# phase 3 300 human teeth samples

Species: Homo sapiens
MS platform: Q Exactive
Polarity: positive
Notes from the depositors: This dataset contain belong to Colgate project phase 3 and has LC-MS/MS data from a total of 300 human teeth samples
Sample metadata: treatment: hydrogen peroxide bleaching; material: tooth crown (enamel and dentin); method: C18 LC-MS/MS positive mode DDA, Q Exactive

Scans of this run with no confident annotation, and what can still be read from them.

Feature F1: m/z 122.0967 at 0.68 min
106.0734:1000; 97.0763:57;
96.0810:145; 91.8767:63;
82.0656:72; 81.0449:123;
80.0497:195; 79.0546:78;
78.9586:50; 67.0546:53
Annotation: Ion C8H12N+, likely [M+H]+ of C8H11N; structure open. Some main peaks are unassigned, so the spectrum may be mixed.

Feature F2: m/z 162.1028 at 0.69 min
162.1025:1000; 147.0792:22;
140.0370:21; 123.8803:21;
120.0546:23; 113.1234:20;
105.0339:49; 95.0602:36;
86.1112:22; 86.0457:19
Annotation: Composition C9H12N3+; not identified further. A better scan would help confirm this.

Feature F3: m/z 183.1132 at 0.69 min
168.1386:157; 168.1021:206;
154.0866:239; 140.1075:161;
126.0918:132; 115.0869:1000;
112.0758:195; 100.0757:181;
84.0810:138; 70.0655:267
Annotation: Ion formula probably C9H15N2O2+. (p = 0.76).
Annotated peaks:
70.0655 C4H8N+
84.0810 C5H10N+ loss of C4H5NO2
100.0757 C5H10NO+ loss of C4H5NO
112.0758 C6H10NO+ loss of C3H5NO
115.0869 C5H11N2O+ loss of C4H4O
126.0918 C7H12NO+ loss of C2H3NO
140.1075 C8H14NO+ loss of HNCO
154.0866 C8H12NO2+ loss of CH3N

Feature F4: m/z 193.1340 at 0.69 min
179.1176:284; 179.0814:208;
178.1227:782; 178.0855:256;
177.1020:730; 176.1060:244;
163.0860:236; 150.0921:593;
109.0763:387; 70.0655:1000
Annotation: Ion formula probably C11H17N2O+. (p = 0.88).
Annotated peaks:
70.0655 C4H8N+
109.0763 C6H9N2+ loss of C5H8O
150.0921 C9H12NO+ loss of C2H5N
163.0860 C9H11N2O+ loss of C2H6
177.1020 C10H13N2O+ loss of CH4
179.1176 C10H15N2O+ loss of CH2

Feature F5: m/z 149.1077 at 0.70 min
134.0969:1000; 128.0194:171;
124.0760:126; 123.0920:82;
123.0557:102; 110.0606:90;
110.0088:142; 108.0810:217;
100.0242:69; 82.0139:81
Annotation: Composition C9H13N2+; not identified further.

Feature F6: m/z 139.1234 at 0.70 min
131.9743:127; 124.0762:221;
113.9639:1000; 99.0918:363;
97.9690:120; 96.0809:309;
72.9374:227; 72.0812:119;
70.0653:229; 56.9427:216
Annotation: Composition C8H15N2+; not identified further. A better scan would help confirm this. Some main peaks are unassigned, so the spectrum may be mixed.

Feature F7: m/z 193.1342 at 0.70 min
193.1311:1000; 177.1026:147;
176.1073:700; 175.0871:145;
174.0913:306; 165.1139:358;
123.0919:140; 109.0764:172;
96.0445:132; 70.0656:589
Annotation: Precursor loses NH3 to 176.1073. Low-mass fragments fit 165.1139 C8H13N4+, 123.0919 C7H11N2+, 109.0764 C6H9N2+, 96.0445 C5H6NO+, 70.0656 C4H8N+. No formula scored well. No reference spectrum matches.

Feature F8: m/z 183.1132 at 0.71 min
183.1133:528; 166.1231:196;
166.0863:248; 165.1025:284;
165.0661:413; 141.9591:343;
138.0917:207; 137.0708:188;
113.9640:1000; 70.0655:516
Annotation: Ion formula probably C9H15N2O2+. A better scan would help confirm this.

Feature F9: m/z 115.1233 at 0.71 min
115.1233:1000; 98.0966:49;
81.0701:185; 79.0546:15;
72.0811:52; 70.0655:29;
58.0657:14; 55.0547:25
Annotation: Ion C6H15N2+, likely [M+H]+ of C6H14N2; structure open.

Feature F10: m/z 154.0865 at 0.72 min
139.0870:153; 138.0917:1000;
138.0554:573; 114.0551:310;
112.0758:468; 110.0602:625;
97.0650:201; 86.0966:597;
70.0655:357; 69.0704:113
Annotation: Ion formula probably C8H12NO2+. (p = 0.89).
Annotated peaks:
69.0704 C5H9+ loss of C3H3NO2
70.0655 C4H8N+ loss of C4H4O2
97.0650 C6H9O+ loss of C2H3NO
110.0602 C6H8NO+ loss of C2H4O
112.0758 C6H10NO+ loss of C2H2O
114.0551 C5H8NO2+ loss of C3H4
138.0554 C7H8NO2+ loss of CH4

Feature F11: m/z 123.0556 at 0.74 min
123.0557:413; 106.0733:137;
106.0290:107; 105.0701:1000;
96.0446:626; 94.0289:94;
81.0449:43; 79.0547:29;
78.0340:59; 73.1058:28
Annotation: Ion C6H7N2O+, likely [M+H]+ of C6H6N2O; structure open.

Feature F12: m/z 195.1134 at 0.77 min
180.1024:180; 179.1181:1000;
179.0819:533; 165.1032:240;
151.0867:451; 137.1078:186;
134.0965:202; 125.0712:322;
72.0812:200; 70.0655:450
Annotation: Ion formula probably C10H15N2O2+. (p = 0.78).
Annotated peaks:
70.0655 C4H8N+
72.0812 C4H10N+
125.0712 C6H9N2O+ loss of C4H6O
134.0965 C9H12N+ loss of CH3NO2
137.1078 C8H13N2+ loss of C2H2O2
151.0867 C8H11N2O+ loss of C2H4O
165.1032 C9H13N2O+ loss of CH2O
179.0819 C9H11N2O2+ loss of CH4

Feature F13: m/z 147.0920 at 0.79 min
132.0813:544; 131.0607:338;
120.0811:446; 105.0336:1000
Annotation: Ion formula probably C9H11N2+. A better scan would help confirm this.

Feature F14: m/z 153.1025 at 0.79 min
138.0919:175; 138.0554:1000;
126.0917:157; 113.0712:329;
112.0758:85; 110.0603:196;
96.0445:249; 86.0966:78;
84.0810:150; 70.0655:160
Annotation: Composition C8H13N2O+; not identified further. (p = 0.95).
Annotated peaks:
70.0655 C4H8N+ loss of C4H5NO
84.0810 C5H10N+ loss of C3H3NO
86.0966 C5H12N+ loss of C3HNO
96.0445 C5H6NO+ loss of C3H7N
110.0603 C6H8NO+ loss of C2H5N
112.0758 C6H10NO+ loss of C2H3N
113.0712 C5H9N2O+ loss of C3H4
126.0917 C7H12NO+ loss of HCN

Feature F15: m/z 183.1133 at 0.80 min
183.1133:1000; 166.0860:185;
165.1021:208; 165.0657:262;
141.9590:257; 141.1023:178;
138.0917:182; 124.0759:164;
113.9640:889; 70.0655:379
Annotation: Ion formula probably C9H15N2O2+. A better scan would help confirm this. (p = 0.80).
Annotated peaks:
70.0655 C4H8N+
124.0759 C7H10NO+ loss of C2H5NO
138.0917 C8H12NO+ loss of CH3NO
141.1023 C7H13N2O+ loss of C2H2O
165.1021 C9H13N2O+ loss of H2O
166.0860 C9H12NO2+ loss of NH3
183.1133 C9H15N2O2+ (precursor)

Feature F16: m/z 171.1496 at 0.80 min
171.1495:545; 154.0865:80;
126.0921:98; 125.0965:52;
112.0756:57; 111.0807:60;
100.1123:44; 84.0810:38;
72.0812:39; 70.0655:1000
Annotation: Ion C9H19N2O+, likely [M+H]+ of C9H18N2O; structure open. Likely class: Carboxylic acids and derivatives. (p = 0.81).
Annotated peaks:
70.0655 C4H8N+
100.1123 C6H14N+ loss of C3H5NO
111.0807 C7H11O+ loss of C2H8N2
112.0756 C6H10NO+ loss of C3H9N
125.0965 C8H13O+ loss of CH6N2
126.0921 C7H12NO+ loss of C2H7N
171.1495 C9H19N2O+ (precursor)

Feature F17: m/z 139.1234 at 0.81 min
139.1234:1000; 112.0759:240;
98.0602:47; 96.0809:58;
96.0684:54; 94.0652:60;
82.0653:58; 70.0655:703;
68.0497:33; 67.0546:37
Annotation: Ion formula probably C8H15N2+. (p = 0.77).
Annotated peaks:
67.0546 C5H7+ loss of C3H8N2
68.0497 C4H6N+ loss of C4H9N
70.0655 C4H8N+ loss of C4H7N
82.0653 C5H8N+ loss of C3H7N
94.0652 C6H8N+ loss of C2H7N
96.0809 C6H10N+ loss of C2H5N
139.1234 C8H15N2+ (precursor)

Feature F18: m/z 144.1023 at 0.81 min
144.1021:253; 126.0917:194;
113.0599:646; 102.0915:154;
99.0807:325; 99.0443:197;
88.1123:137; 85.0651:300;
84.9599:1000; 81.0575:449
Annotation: Composition C7H14NO2+; not identified further. (p = 0.97).
Annotated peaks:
85.0651 C5H9O+ loss of C2H5NO
88.1123 C5H14N+ loss of C2O2
99.0443 C5H7O2+ loss of C2H7N
99.0807 C6H11O+ loss of CH3NO
102.0915 C5H12NO+ loss of C2H2O
113.0599 C6H9O2+ loss of CH5N
126.0917 C7H12NO+ loss of H2O
144.1021 C7H14NO2+ (precursor)

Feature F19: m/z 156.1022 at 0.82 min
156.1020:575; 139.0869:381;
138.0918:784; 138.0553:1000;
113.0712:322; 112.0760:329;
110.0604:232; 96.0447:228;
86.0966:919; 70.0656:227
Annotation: Composition C8H14NO2+; not identified further. (p = 1.00).
Annotated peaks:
70.0656 C4H8N+ loss of C4H6O2
86.0966 C5H12N+ loss of C3H2O2
96.0447 C5H6NO+ loss of C3H8O
110.0604 C6H8NO+ loss of C2H6O
112.0760 C6H10NO+ loss of C2H4O
138.0918 C8H12NO+ loss of H2O
156.1020 C8H14NO2+ (precursor)

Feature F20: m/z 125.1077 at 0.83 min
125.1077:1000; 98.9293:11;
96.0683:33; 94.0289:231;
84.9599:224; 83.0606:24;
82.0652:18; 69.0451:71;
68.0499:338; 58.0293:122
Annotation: Ion formula probably C7H13N2+. A better scan would help confirm this.

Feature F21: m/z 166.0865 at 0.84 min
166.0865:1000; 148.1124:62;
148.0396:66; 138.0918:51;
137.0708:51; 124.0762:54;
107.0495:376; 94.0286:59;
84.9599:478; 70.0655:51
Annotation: Composition C9H12NO2+; not identified further. May be an in-source fragment.

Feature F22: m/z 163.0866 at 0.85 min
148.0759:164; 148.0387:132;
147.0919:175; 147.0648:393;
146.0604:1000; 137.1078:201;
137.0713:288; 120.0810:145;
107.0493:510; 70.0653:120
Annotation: Ion C9H11N2O+, likely [M+H]+ of C9H10N2O; structure open. (p = 0.87).
Annotated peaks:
70.0653 C4H8N+ loss of C5H3NO
107.0493 C7H7O+ loss of C2H4N2
120.0810 C8H10N+ loss of HNCO
137.0713 C7H9N2O+ loss of C2H2
146.0604 C9H8NO+ loss of NH3
Possible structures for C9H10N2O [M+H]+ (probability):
chromene-2,2-diamine, NC1(N)C=Cc2ccccc2O1 (0.04)
1-amino-2H-quinolin-8-ol, NN1CC=Cc2cccc(O)c21 (0.04)
1-amino-2H-quinolin-7-ol, NN1CC=Cc2ccc(O)cc21 (0.03)
something else (0.89)

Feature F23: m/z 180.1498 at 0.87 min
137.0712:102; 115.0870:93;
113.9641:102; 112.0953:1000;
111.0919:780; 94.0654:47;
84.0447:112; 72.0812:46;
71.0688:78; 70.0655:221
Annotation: Composition C10H18N3+; not identified further. A better scan would help confirm this. Some main peaks are unassigned, so the spectrum may be mixed.

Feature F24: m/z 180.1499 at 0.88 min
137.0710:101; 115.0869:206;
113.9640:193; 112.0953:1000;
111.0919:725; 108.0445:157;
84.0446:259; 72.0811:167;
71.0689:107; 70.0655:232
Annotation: Composition C10H18N3+; not identified further. A better scan would help confirm this. Some main peaks are unassigned, so the spectrum may be mixed.

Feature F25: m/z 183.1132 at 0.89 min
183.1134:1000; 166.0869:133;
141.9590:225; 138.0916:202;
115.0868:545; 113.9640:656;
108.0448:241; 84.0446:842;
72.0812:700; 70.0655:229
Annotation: Composition C9H15N2O2+; not identified further. A better scan would help confirm this. (p = 0.97).
Annotated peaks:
70.0655 C4H8N+
72.0812 C4H10N+
84.0446 C4H6NO+ loss of C5H9NO
108.0448 C6H6NO+ loss of C3H9NO
115.0868 C5H11N2O+ loss of C4H4O
138.0916 C8H12NO+ loss of CH3NO
166.0869 C9H12NO2+ loss of NH3
183.1134 C9H15N2O2+ (precursor)

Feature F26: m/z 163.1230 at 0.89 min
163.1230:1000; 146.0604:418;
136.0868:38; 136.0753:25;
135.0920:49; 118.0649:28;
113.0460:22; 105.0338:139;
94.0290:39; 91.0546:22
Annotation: Ion formula probably C10H15N2+.

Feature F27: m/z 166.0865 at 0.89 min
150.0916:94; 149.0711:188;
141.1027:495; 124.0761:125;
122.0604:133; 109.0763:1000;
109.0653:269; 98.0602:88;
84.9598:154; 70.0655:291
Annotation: Ion formula probably C9H12NO2+. May be an in-source fragment. Some main peaks are unassigned, so the spectrum may be mixed.

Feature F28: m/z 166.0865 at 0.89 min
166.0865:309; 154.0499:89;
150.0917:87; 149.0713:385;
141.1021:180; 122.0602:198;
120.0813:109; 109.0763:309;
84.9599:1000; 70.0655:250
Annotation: Composition C9H12NO2+; not identified further. May be an in-source fragment. Some main peaks are unassigned, so the spectrum may be mixed.

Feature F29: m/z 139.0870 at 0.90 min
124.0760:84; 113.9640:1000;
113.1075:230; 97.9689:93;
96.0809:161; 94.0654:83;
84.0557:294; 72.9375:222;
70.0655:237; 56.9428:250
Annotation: Ion formula probably C7H11N2O+. Some main peaks are unassigned, so the spectrum may be mixed.

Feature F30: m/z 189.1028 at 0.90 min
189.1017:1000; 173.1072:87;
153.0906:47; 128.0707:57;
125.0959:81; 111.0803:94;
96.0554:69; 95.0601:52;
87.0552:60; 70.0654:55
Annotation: Ion formula probably C11H13N2O+. A better scan would help confirm this.

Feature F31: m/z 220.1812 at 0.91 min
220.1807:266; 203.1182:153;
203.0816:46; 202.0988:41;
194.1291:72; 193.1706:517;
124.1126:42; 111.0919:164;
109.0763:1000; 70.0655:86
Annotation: Ion formula probably C13H22N3+. (p = 0.70).
Annotated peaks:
70.0655 C4H8N+
109.0763 C6H9N2+
111.0919 C6H11N2+
124.1126 C8H14N+ loss of C5H8N2
193.1706 C12H21N2+ loss of HCN
220.1807 C13H22N3+ (precursor)

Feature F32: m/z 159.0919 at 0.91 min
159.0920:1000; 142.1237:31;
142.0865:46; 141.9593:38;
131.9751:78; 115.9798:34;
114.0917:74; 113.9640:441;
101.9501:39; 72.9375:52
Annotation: Ion formula probably C10H11N2+. A better scan would help confirm this.

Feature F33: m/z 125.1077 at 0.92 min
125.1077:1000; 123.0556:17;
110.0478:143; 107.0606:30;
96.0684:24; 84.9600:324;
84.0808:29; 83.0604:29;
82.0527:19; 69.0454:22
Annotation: Ion formula probably C7H13N2+. A better scan would help confirm this.

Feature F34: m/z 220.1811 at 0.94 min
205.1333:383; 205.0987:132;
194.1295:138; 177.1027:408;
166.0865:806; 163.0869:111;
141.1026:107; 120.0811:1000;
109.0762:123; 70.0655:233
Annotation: Ion formula probably C13H22N3+. Some main peaks are unassigned, so the spectrum may be mixed.
